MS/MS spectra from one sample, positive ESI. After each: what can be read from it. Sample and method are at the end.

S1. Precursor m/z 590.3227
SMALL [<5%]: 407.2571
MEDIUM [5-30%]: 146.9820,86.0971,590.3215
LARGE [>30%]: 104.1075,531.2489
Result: A weak lead: LPC 22:6, C30H50NO7P, [M+Na]+. (p = 0.68). RT = 5.5 min.
Peak formulas, by exact mass: 86.0971 C5H12N+; 104.1075 C5H14NO+; 146.9820 C2H5NaO4P+; 531.2489 C27H41NaO7P+ (loss of C3H9N); 590.3215 precursor

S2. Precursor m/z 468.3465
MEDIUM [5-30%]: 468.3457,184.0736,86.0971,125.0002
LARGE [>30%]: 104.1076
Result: Probably LPC O-15:0, C23H50NO6P, as [M+H]+. (p = 0.83). RT = 5.6 min.
Peak formulas, by exact mass: 86.0971 C5H12N+; 104.1076 C5H14NO+; 125.0002 C2H6O4P+; 184.0736 C5H15NO4P+; 468.3457 precursor

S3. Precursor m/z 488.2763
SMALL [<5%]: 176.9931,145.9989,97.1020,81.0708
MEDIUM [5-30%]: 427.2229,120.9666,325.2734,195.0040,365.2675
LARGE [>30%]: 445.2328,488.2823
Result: The ion is C22H44NNaO7P+. RT = 5.6 min

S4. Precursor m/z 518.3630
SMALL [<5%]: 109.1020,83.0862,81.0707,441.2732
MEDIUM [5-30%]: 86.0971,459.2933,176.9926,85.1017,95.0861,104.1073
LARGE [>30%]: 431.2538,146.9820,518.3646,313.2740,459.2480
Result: Unknown. RT = 5.6 min

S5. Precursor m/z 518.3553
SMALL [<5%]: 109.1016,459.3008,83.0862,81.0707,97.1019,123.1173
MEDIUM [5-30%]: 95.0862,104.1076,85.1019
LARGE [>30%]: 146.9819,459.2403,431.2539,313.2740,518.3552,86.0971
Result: No annotation. RT = 5.6 min

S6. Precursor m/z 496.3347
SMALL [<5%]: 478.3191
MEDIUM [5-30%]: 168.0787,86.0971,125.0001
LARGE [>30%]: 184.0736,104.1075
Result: Unassigned. RT = 5.7 min

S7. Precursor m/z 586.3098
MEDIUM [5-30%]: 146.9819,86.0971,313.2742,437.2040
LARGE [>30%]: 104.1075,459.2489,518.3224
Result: Unknown. RT = 5.8 min

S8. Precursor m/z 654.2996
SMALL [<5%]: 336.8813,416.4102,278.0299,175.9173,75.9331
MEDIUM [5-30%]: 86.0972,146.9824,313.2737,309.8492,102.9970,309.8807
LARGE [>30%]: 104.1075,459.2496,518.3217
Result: No confident match or formula. RT = 5.8 min

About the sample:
Source: Stachytarpheta cayennensis
Instrument: Q Exactive
Preparation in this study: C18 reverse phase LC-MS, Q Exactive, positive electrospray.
Run details: method: C18 reverse phase, positive mode, Q Exactive; extract: methanol-water (4:1); latitude and longitude as deposited: 21.65 N, 158.07 W; material: plant
Dataset: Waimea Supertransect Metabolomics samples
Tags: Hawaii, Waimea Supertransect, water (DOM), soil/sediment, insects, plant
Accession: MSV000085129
